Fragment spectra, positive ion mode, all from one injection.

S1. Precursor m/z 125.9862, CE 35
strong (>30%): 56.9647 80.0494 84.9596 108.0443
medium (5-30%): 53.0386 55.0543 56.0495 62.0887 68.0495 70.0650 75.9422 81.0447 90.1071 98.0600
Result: Not annotated. Eluted at 6.4 min.

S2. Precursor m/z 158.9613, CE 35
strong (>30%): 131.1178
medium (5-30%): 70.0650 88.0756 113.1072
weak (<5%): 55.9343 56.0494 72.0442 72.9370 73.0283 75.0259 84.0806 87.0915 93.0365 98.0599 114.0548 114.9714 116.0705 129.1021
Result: Reads as iron adduct ion (FeC3H5NO3+). A better scan would help confirm this. The spectrum may be mixed. Eluted at 6.4 min.

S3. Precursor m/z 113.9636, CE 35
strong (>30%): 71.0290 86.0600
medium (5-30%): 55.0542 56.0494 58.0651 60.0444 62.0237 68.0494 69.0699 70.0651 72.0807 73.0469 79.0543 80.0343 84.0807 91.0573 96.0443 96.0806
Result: No annotation. The spectrum may be mixed. Eluted at 6.4 min.

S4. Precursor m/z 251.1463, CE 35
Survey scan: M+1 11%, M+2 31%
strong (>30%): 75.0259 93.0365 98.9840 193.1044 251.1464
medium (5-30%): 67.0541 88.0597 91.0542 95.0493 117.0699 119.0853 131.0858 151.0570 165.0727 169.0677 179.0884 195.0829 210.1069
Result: Neutral losses: C4H8 to 195.0829. Low-mass fragments fit 131.0858 C10H11+, 119.0853 C9H11+, 117.0699 C9H9+, 95.0493 C6H7O+, 91.0542 C7H7+, 67.0541 C5H7+. Often a marker: 91.0542 (benzyl or tropylium); isomers are possible. Eluted at 6.4 min.

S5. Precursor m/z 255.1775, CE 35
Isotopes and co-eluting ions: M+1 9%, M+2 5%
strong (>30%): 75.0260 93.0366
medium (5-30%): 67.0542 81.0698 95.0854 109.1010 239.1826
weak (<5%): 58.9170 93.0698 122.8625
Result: Tentative formulas, best first: C15H27OS+, score 0.88. Under C15H27OS+: fragments: 109.1010 C8H13+, 95.0854 C7H11+, 93.0698 C7H9+, 93.0366 C3H9OS+, 81.0698 C6H9+, 75.0260 C3H7S+, 67.0542 C5H7+. Eluted at 6.3 min.

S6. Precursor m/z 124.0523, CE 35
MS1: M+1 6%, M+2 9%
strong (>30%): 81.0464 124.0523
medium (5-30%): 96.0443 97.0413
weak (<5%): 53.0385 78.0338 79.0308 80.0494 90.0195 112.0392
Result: The ion is C5H11KN+. Another ion of the same compound would help confirm this. Eluted at 6.4 min.

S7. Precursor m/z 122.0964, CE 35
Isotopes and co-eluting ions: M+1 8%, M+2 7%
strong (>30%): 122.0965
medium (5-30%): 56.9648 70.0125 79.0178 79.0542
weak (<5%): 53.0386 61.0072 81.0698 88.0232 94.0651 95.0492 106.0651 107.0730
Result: Ion C8H12N+, likely [M+H]+ of C8H11N; structure open. Eluted at 6.4 min.

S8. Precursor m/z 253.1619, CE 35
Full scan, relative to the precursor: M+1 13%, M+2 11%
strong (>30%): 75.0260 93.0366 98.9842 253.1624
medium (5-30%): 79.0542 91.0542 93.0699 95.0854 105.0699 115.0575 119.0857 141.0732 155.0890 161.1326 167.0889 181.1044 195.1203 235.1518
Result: Neutral losses: H2O to 235.1518. Low-mass fragments fit 161.1326 C12H17+, 119.0857 C9H11+, 105.0699 C8H9+, 95.0854 C7H11+, 93.0699 C7H9+, 91.0542 C7H7+, 79.0542 C6H7+. Often a marker: 91.0542 (benzyl or tropylium); isomers are possible. Eluted at 6.4 min.

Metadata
Organism or sample type: Homo sapiens
Instrument: Thermo Orbitrap Fusion Lumos Tribrid
Material: pre-infusion CD19 CAR-T cells
Method: reversed-phase positive mode
Clinical group: leukemia
This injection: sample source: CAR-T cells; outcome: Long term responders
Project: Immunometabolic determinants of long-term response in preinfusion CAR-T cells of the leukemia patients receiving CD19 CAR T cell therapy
